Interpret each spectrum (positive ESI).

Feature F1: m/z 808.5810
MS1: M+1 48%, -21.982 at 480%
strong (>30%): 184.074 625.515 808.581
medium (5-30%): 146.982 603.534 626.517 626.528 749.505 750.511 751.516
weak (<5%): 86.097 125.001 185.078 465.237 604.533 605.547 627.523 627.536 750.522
Likely the lipid PC 38:5 (C46H82NO8P, [M+H]+). A better scan would help confirm this. Elutes at 13.2 min. CE 15.
Assigned peaks: 86.097: C5H12N+; 125.001: C2H6O4P+; 184.074: C5H15NO4P+; 603.534: C39H71O4+; 604.533: C38H70NO4+; 627.536: C41H71O4+; 751.516: C42H74NO8P+•; 808.581: C46H83NO8P+ precursor

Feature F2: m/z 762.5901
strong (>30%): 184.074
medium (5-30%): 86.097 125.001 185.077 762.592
Likely the lipid PC 34:1 (C42H82NO8P, [M+H]+). What was isolated is the M+2 isotope of that ion. The spectrum may be mixed. Elutes at 13.2 min. CE 15.

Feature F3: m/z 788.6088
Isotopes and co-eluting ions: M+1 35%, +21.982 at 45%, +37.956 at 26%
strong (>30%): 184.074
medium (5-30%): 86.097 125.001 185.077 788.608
Likely formula C44H86NO8P ([M+H]+, ion C44H87NO8P+). Likely class: Glycerophospholipids. A better scan would help confirm this. Elutes at 13.3 min. CE 15.
Assigned peaks: 86.097: C5H12N+; 125.001: C2H6O4P+; 184.074: C5H15NO4P+

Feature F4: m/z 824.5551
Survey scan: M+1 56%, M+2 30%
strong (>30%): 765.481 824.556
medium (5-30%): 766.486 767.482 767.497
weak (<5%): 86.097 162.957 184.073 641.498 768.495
A weak lead: PC 36:2, C44H84NO8P, [M+K]+. This ion alone may not settle the call. Elutes at 13.3 min. CE 15.
Assigned peaks: 86.097: C5H12N+; 162.957: C2H5KO4P+; 765.481: C41H75KO8P+; 767.497: C41H77KO8P+; 768.495: C40H76KNO8P+; 824.556: C44H84KNO8P+ precursor

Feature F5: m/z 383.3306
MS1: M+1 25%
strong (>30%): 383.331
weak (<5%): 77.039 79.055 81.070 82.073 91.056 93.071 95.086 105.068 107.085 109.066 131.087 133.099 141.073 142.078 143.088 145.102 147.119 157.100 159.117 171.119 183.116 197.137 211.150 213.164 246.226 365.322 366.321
The ion is C27H43O+. Elutes at 13.3 min. CE 15.
Chance of each structure: CC(C)CCCC(C)C1CCC2C3=CC=C4CC(O)C=CC4(C)C3CCC21C as [M+H]+, p=14%; 4beta,7alpha-dihydroxycholesterol, CC(C)CCCC(C)C1CCC2C3C(O)C=C4C(O)C(O)CCC4(C)C3CCC12C as [M+H-2H2O]+, p=6%; cholest-5-ene-3beta,7alpha,26-triol, CC(CO)CCCC(C)C1CCC2C3C(O)C=C4CC(O)CCC4(C)C3CCC12C as [M+H-2H2O]+, p=6%; 7alpha,25-dihydroxycholesterol, CC(CCCC(C)(C)O)C1CCC2C3C(O)C=C4CC(O)CCC4(C)C3CCC12C as [M+H-2H2O]+, p=5%; other, p=69%
Assigned peaks: 77.039: C6H5+; 79.055: C6H7+; 81.070: C6H9+; 93.071: C7H9+; 95.086: C7H11+; 107.085: C8H11+; 109.066: C7H9O+; 131.087: C10H11+; 142.078: C11H10+•; 145.102: C11H13+; 159.117: C12H15+; 183.116: C14H15+; 213.164: C16H21+; 365.322: C27H41+; 383.331: C27H43O+ precursor

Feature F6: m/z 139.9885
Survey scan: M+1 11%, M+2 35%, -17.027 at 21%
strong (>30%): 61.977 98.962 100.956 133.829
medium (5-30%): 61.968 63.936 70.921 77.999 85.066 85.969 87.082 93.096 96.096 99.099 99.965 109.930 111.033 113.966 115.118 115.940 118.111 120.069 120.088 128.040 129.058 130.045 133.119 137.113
Likely inorganic or metal-containing ion. A better scan would help confirm this. Elutes at 13.6 min. CE 15.

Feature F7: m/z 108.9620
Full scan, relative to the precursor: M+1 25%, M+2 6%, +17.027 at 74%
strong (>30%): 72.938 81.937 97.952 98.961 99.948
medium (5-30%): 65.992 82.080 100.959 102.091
Likely inorganic or metal-containing ion. A better scan would help confirm this. Elutes at 13.7 min. CE 15.

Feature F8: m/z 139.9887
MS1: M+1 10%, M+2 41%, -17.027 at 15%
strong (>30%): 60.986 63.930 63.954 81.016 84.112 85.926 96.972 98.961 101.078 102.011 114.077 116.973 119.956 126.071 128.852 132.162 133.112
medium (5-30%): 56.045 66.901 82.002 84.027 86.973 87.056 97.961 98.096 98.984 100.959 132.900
Unknown. Elutes at 13.8 min. CE 15.

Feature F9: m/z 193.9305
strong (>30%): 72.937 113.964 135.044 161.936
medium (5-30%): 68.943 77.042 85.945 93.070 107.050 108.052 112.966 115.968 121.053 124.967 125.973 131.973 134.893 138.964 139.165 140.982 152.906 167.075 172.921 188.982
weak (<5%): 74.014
Mass differences fit HPO3 to 113.964. The spectrum may be mixed. Elutes at 14.0 min. CE 15.

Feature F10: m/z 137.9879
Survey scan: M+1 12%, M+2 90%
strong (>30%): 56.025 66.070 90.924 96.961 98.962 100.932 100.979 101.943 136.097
Likely inorganic or metal-containing ion. A better scan would help confirm this. Elutes at 14.3 min. CE 15.

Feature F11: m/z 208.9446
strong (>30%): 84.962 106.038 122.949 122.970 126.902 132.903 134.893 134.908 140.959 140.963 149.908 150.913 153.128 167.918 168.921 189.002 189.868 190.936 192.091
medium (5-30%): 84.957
Likely inorganic or metal-containing ion. A better scan would help confirm this. The spectrum may be mixed. Elutes at 14.5 min. CE 15.

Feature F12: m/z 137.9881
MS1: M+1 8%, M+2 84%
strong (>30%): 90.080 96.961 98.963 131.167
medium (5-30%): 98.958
Likely inorganic or metal-containing ion. A better scan would help confirm this. Elutes at 14.5 min. CE 15.

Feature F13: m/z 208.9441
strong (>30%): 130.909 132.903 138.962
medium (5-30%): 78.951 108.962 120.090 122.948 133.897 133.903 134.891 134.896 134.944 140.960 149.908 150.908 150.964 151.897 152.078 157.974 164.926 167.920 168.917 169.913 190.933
Likely inorganic or metal-containing ion. A better scan would help confirm this. The spectrum may be mixed. Elutes at 14.6 min. CE 15.

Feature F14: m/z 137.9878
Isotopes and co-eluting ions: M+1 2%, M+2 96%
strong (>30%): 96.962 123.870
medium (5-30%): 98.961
Likely inorganic or metal-containing ion. A better scan would help confirm this. Elutes at 14.6 min. CE 15.

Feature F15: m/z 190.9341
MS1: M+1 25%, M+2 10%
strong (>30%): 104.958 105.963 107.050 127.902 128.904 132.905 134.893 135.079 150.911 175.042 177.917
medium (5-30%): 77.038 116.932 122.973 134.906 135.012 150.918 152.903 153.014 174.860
Not annotated. Elutes at 14.7 min. CE 15.

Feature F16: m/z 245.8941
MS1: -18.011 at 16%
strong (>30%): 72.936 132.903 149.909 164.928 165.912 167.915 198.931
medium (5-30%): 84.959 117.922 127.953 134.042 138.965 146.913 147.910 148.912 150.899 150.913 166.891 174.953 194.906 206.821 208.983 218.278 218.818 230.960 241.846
Likely inorganic or metal-containing ion. A better scan would help confirm this. Elutes at 14.7 min. CE 15.

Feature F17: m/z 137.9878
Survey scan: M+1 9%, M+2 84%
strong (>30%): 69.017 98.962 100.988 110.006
Likely inorganic or metal-containing ion. A better scan would help confirm this. Elutes at 14.8 min. CE 15.

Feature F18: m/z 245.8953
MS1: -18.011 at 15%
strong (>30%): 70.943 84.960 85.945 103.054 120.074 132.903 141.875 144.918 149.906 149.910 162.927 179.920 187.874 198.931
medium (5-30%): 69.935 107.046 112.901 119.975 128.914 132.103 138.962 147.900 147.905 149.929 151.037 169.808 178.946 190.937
Likely inorganic or metal-containing ion. A better scan would help confirm this. Elutes at 14.9 min. CE 15.

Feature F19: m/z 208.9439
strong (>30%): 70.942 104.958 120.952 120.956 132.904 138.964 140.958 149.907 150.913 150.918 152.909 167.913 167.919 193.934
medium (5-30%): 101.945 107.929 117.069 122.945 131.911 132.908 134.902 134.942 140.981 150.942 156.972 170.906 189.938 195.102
Likely inorganic or metal-containing ion. A better scan would help confirm this. The spectrum may be mixed. Elutes at 14.9 min. CE 15.

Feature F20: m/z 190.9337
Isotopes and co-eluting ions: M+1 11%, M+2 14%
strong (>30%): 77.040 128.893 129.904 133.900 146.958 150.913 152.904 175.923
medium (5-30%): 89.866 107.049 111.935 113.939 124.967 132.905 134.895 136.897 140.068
Likely inorganic or metal-containing ion. A better scan would help confirm this. Elutes at 14.9 min. CE 15.

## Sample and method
Instrument: Waters SYNAPT G2-S
